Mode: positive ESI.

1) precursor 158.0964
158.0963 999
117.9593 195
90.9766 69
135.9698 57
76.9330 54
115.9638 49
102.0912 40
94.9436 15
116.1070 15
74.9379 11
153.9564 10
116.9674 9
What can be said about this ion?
Reads as inorganic or metal-containing ion. (p = 0.80). Elutes at 9.0 min.

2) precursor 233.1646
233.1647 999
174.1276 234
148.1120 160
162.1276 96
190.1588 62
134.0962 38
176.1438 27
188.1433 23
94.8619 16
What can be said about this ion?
C14H21N2O+; most likely C14H20N2O as [M+H]+. No structure assigned. (p = 0.80). Elutes at 9.2 min.
Annotated peaks: 134.0962 = C9H12N+ (loss of C5H9NO); 148.1120 = C10H14N+ (loss of C4H7NO); 162.1276 = C11H16N+ (loss of C3H5NO); 174.1276 = C12H16N+ (loss of C2H5NO); 176.1438 = C12H18N+ (loss of C2H3NO); 188.1433 = C13H18N+ (loss of CH3NO); 190.1588 = C13H20N+ (loss of HNCO); 233.1647 = C14H21N2O+ precursor

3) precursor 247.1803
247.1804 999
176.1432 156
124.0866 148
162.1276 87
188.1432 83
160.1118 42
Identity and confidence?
Tentative composition C15H23N2O+. A better scan would help confirm this. (p = 0.72). Elutes at 8.9 min.
Annotated peaks: 160.1118 = C11H14N+ (loss of C4H9NO); 162.1276 = C11H16N+ (loss of C4H7NO); 176.1432 = C12H18N+ (loss of C3H5NO); 188.1432 = C13H18N+ (loss of C2H5NO); 247.1804 = C15H23N2O+ precursor

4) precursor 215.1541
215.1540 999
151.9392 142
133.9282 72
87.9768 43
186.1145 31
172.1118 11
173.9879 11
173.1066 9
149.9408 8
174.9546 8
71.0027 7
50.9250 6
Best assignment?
Reads as inorganic or metal-containing ion. (p = 0.80). Elutes at 9.2 min.

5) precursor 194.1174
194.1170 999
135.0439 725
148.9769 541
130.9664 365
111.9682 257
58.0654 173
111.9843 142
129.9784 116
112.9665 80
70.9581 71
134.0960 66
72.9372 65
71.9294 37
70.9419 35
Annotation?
C11H16NO2+; most likely C11H16NO2 as [M]+. No structure assigned. Elutes at 8.9 min.

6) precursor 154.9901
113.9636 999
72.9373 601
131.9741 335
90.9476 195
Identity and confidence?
Reads as inorganic or metal-containing ion. (p = 0.80). Elutes at 9.0 min.

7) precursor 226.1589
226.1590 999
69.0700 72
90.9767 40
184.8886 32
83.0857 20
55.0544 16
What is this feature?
Tentative composition C16H20N+. (p = 0.72). Elutes at 9.0 min.
Annotated peaks: 55.0544 = C4H7+ (loss of C12H13N); 69.0700 = C5H9+ (loss of C11H11N); 83.0857 = C6H11+ (loss of C10H9N); 226.1590 = C16H20N+ precursor

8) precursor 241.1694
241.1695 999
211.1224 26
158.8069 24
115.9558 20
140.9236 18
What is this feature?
C16H21N2+; most likely C16H20N2 as [M+H]+. No structure assigned. Elutes at 8.9 min.

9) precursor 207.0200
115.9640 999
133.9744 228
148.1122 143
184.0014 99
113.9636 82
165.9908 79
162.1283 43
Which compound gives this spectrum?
Reads as inorganic or metal-containing ion. A better scan would help confirm this. (p = 0.78). Elutes at 9.0 min.

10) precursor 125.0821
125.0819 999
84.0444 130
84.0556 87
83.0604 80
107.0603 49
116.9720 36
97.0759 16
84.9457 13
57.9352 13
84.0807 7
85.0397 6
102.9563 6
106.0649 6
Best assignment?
Tentative composition C5H9N4+. Elutes at 9.1 min.

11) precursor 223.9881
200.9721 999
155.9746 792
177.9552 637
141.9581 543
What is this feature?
Reads as inorganic or metal-containing ion. (p = 0.65). Elutes at 8.9 min.

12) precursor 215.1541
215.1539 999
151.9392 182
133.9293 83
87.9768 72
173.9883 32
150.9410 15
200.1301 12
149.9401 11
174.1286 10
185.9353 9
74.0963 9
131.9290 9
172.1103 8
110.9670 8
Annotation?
Reads as inorganic or metal-containing ion. (p = 0.80). Elutes at 8.8 min.

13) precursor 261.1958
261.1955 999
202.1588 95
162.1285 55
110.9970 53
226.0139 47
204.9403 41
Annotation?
C16H25N2O+; most likely C16H24N2O as [M+H]+. No structure assigned. (p = 0.81). Elutes at 9.1 min.
Chance of each structure for C16H24N2O [M+H]+: CC(=NO)C(C)(C)N1CCC(c2ccccc2)CC1: 0.10; CC1CC2CC3=C(CCC(=O)N3)C3(C1)NCCCC23: 0.05; other: 0.85
Annotated peaks: 162.1285 = C11H16N+ (loss of C5H9NO); 202.1588 = C14H20N+ (loss of C2H5NO); 261.1955 = C16H25N2O+ precursor

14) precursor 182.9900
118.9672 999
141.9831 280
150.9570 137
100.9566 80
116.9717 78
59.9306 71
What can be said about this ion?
Reads as inorganic or metal-containing ion. (p = 0.80). Elutes at 9.0 min.

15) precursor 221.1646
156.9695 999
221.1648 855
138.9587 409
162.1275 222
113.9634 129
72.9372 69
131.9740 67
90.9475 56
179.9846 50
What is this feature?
Reads as inorganic or metal-containing ion. (p = 0.80). Elutes at 8.9 min.

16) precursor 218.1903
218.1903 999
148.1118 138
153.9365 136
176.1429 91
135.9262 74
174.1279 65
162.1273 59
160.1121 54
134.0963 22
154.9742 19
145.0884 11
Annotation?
Tentative composition C15H24N+. (p = 0.63). Elutes at 9.2 min.
Chance of each structure for C15H23N [M+H]+: 3,5,5,8,8-pentamethyl-6,7-dihydronaphthalen-2-amine, Cc1cc2c(cc1N)C(C)(C)CCC2(C)C: 0.21; Myrmicarin 217, CCCc1c(CC)c2n3c1CCC3CCC2: 0.15; other: 0.64
Annotated peaks: 134.0963 = C9H12N+ (loss of C6H12); 148.1118 = C10H14N+ (loss of C5H10); 160.1121 = C11H14N+ (loss of C4H10); 162.1273 = C11H16N+ (loss of C4H8); 174.1279 = C12H16N+ (loss of C3H8); 176.1429 = C12H18N+ (loss of C3H6); 218.1903 = C15H24N+ precursor

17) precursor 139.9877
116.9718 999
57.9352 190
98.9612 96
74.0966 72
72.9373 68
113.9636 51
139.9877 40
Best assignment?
Reads as nickel adduct ion (NiC4H6N2+). (p = 0.60). Elutes at 9.1 min.

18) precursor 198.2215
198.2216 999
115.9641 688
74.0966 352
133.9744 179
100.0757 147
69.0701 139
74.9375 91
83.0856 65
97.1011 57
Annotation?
C13H28N+; most likely C13H27N as [M+H]+. No structure assigned. Elutes at 9.1 min.

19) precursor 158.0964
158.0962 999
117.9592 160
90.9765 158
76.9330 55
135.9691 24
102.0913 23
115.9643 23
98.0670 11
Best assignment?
Reads as inorganic or metal-containing ion. A better scan would help confirm this. (p = 0.78). Elutes at 8.8 min.

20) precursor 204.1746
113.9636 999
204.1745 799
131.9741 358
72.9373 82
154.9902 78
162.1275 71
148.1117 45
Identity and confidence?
Tentative composition C14H22N+. The call may need more than this one scan. Some main peaks are unassigned, so the spectrum may be mixed. Elutes at 9.1 min.

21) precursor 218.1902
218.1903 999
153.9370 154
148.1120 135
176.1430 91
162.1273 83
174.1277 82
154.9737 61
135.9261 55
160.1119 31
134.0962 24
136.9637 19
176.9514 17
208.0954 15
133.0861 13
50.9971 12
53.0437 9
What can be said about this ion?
Tentative composition C15H24N+. (p = 0.63). Elutes at 9.0 min.
Chance of each structure for C15H23N [M+H]+: 3,5,5,8,8-pentamethyl-6,7-dihydronaphthalen-2-amine, Cc1cc2c(cc1N)C(C)(C)CCC2(C)C: 0.21; Myrmicarin 217, CCCc1c(CC)c2n3c1CCC3CCC2: 0.15; other: 0.64
Annotated peaks: 134.0962 = C9H12N+ (loss of C6H12); 148.1120 = C10H14N+ (loss of C5H10); 160.1119 = C11H14N+ (loss of C4H10); 162.1273 = C11H16N+ (loss of C4H8); 174.1277 = C12H16N+ (loss of C3H8); 176.1430 = C12H18N+ (loss of C3H6); 218.1903 = C15H24N+ precursor

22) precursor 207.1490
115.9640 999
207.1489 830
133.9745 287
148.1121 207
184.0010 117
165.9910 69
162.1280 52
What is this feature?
Tentative composition C12H19N2O+. Another ion of the same compound would help confirm this. Elutes at 9.1 min.

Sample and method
MS platform: Q Exactive
Run type: blank
Method: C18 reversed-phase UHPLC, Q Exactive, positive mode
Title: SEED - Rat Cecum
MassIVE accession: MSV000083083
